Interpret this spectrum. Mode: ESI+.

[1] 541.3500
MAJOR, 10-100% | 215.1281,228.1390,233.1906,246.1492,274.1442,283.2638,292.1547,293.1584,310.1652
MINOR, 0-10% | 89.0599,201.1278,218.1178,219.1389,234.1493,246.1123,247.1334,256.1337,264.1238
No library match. Tentative formulas, best first: C28H49N2O8+ (94% of fragment height). Small ions: 89.0599 C4H9O2+. It comes off at 5.6 min.

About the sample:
Organism or sample type: Mus musculus
Mass spectrometer: Q Exactive
Study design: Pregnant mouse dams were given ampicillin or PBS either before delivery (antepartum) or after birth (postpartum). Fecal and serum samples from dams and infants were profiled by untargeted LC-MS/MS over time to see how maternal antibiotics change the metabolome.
Method: C18 positive mode DDA Q Exactive
Study: Maternal Infant Mouse Antibiotics
